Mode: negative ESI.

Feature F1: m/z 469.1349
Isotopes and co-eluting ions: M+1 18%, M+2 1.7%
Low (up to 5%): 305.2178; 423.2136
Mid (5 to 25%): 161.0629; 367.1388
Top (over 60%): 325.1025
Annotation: Best ion formula, uncertain: C21H25O12-. A better scan would help confirm this. Some main peaks are unassigned, so the spectrum may be mixed. tR 2568 s. Energy setting: 35.

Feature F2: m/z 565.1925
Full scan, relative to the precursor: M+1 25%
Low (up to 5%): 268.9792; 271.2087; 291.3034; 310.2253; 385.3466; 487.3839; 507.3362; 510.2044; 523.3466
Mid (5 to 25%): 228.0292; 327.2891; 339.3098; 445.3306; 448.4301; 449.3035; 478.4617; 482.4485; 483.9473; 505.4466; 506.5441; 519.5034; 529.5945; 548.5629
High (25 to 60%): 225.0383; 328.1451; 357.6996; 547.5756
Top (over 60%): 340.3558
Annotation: Best ion formula, uncertain: C27H33O13-. A better scan would help confirm this. Some main peaks are unassigned, so the spectrum may be mixed. tR 2569 s. Energy setting: 35.

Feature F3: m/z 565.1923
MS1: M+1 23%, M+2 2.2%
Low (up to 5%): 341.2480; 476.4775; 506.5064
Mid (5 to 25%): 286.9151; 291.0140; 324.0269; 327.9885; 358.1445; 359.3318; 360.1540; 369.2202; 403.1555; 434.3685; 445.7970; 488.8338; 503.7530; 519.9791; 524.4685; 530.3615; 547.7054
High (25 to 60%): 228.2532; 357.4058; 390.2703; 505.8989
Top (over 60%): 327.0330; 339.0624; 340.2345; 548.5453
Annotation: Best ion formula, uncertain: C27H33O13-. A better scan would help confirm this. Some main peaks are unassigned, so the spectrum may be mixed. tR 2570 s. Energy setting: 35.

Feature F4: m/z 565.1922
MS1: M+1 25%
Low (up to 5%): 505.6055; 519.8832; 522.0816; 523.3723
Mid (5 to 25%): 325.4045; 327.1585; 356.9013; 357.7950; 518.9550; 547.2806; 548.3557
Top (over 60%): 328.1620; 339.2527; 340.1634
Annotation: Best ion formula, uncertain: C27H33O13-. A better scan would help confirm this. Some main peaks are unassigned, so the spectrum may be mixed. tR 2572 s. Energy setting: 35.

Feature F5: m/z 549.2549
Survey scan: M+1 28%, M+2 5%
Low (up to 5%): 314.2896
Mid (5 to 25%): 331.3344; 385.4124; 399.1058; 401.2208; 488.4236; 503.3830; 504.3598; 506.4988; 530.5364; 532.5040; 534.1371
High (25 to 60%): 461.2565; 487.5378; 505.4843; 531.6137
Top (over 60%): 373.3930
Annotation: Best ion formula, uncertain: C25H41O13-. A better scan would help confirm this. Some main peaks are unassigned, so the spectrum may be mixed. tR 2571 s. Energy setting: 35.

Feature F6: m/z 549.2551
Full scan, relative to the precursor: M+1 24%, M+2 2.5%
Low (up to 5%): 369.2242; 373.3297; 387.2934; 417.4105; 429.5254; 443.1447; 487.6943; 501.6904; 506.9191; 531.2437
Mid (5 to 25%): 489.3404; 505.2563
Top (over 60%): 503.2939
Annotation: Best ion formula, uncertain: C25H41O13-. A better scan would help confirm this. Some main peaks are unassigned, so the spectrum may be mixed. tR 2572 s. Energy setting: 35.

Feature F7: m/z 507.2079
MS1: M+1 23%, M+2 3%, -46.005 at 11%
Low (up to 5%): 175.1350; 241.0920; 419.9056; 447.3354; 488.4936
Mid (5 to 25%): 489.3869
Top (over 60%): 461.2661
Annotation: Best ion formula, uncertain: C22H35O13-. A better scan would help confirm this. Some main peaks are unassigned, so the spectrum may be mixed. tR 2575 s. Energy setting: 35.

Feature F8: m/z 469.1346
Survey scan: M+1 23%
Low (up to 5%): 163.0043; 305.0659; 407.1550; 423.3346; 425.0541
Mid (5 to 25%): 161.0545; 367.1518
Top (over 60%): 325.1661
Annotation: Best ion formula, uncertain: C21H25O12-. tR 2567 s. Energy setting: 35.

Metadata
Listed for the study as a whole: Petroselinum crispum, blank sample
Acquired on: LTQ-FT (Thermo Fisher Scientific)
Sample metadata: organism: Petroselinum crispum; cultivar: Paramount; treatment: cultivation shelf grown; tissue: shoot
Data set: LC-MS analysis of parsley
